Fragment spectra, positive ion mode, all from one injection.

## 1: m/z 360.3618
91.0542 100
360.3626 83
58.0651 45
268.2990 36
[M]+ of C25H46N; a weak lead is Cetalkonium, CCCCCCCCCCCCCCCC[N+](C)(C)Cc1ccccc1 or something close to it. Class: Benzene and substituted derivatives. Observed at 2.2 min. CE 50.
Possible structures for C25H46N [M]+ (probability): 56% Cetalkonium, CCCCCCCCCCCCCCCC[N+](C)(C)Cc1ccccc1 | 44% other

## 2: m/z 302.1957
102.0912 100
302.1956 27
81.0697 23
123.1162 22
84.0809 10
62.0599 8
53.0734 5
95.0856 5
Tentatively CC1(C)CC(OC(=O)CCC(=O)O)CC(C)(C)N1CCO (C15H27NO5, [M+H]+). Observed at 2.2 min. CE 50.
Possible structures for C15H27NO5 [M+H]+ (probability): 64% CC1(C)CC(OC(=O)CCC(=O)O)CC(C)(C)N1CCO | 5% CC1(C)CC(O)CC(C)(C)N1CCOC(=O)CCC(=O)O | 4% CCON1C(C)(C)CC(OC(=O)CCC(=O)O)CC1(C)C | 3% CC(O)N1C(C)(C)CC(OC(=O)CCC(=O)O)CC1(C)C | 24% other

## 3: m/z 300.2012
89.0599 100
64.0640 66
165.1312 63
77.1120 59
Ion formula C12H30NO7+; adduct and structure open. Another ion of the same compound would help confirm this. Some main peaks are unassigned, so the spectrum may be mixed. Observed at 2.2 min. CE 50.

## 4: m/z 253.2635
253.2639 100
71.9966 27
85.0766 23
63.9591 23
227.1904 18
Ion formula probably C16H33N2+. A better scan would help confirm this. The spectrum may be mixed. Observed at 2.2 min. CE 50.

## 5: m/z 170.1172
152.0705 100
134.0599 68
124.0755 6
Ion formula probably C9H16NO2+. A better scan would help confirm this. Some main peaks are unassigned, so the spectrum may be mixed. The spectrum may be mixed. Observed at 2.2 min. CE 50.

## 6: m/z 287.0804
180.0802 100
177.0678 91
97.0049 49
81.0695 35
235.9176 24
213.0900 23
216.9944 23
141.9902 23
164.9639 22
Likely formula C9H20O6P2 ([M+H]+, ion C9H21O6P2+). Observed at 2.2 min. CE 50.

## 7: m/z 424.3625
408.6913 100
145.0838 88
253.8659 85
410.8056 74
Ion formula probably C22H50NO6+. A better scan would help confirm this. Some main peaks are unassigned, so the spectrum may be mixed. Observed at 2.2 min. CE 50.

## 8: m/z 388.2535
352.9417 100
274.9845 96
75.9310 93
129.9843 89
Ion formula probably C16H38NO9+. A better scan would help confirm this. Some main peaks are unassigned, so the spectrum may be mixed. The spectrum may be mixed. Observed at 2.2 min. CE 50.

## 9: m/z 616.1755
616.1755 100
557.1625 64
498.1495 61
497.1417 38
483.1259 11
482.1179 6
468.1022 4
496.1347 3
Formula candidates: C24H36NNaO14P+ (score 0.36, explains 100%). Observed at 2.2 min. CE 50.

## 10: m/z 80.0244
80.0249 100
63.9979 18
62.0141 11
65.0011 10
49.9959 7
Ion formula C2H7OS+; adduct and structure open. The selected precursor is its M+1 isotope peak. Observed at 2.2 min. CE 50.

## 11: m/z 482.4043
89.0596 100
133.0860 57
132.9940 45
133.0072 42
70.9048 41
Likely formula C25H52O7 ([M+NH4]+, ion C25H56NO7+). A better scan would help confirm this. Observed at 2.2 min. CE 50.
Possible structures for C25H52O7 [M+NH4]+ (probability): 23% CCCCCCCCCCCCCOCCOCCOCCOCCOCCOCCO | 4% CC(C)CCCCCCCCCCOCCOCCOCCOCCOCCOCCO | 73% other

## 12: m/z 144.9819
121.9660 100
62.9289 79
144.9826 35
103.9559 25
Likely inorganic or metal-containing ion. A better scan would help confirm this. Observed at 2.2 min. CE 50.

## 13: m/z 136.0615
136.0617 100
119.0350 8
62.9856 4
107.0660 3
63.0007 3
Ion formula C5H6N5+; adduct and structure open. Observed at 2.2 min. CE 50.

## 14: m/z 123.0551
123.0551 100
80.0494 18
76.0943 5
Likely formula C6H6N2O ([M+H]+, ion C6H7N2O+). A better scan would help confirm this. Observed at 2.2 min. CE 50.
Possible structures for C6H6N2O [M+H]+ (probability): 33% Nicotinamide, NC(=O)c1cccnc1 | 9% Isonicotinamide, NC(=O)c1ccncc1 | 5% 4H-pyrrolo[1,2-e][1,2,5]oxadiazine, C1=NOc2cccn2C1 | 53% other

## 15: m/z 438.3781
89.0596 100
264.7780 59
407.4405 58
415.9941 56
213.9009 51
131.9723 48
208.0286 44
Ion formula probably C23H52NO6+. A better scan would help confirm this. Some main peaks are unassigned, so the spectrum may be mixed. Observed at 2.2 min. CE 50.

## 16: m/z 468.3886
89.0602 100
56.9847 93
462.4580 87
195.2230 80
Ion formula probably C24H54NO7+. A better scan would help confirm this. Some main peaks are unassigned, so the spectrum may be mixed. Observed at 2.2 min. CE 50.

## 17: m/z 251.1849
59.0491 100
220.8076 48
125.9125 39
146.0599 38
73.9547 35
Ion formula probably C12H27O5+. Some main peaks are unassigned, so the spectrum may be mixed. Observed at 2.2 min. CE 50.

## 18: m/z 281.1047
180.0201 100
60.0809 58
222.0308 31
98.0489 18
Likely formula C14H18ClN2O2 ([M]+, ion C14H18ClN2O2+). Observed at 2.3 min. CE 50.
Possible structures for C14H18ClN2O2 [M]+ (probability): 7% C[N+](C)(C)C(Cc1c[nH]c2ccc(Cl)cc12)C(=O)O (in silico) | 5% C[N+](C)(C)C(Cc1c[nH]c2c(Cl)cccc12)C(=O)O (in silico) | 88% other

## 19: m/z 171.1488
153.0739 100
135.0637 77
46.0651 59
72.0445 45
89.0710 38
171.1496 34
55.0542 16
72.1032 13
Ion formula C9H19N2O+; adduct and structure open. The spectrum may be mixed. Observed at 2.3 min. CE 50.

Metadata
Organism or sample type: Homo sapiens (uninfected)
Acquired on: Thermo Orbitrap Exploris 240
Time: 12 h
Material: red blood cells
Dose: 41 µM
Health: uninfected
Sample: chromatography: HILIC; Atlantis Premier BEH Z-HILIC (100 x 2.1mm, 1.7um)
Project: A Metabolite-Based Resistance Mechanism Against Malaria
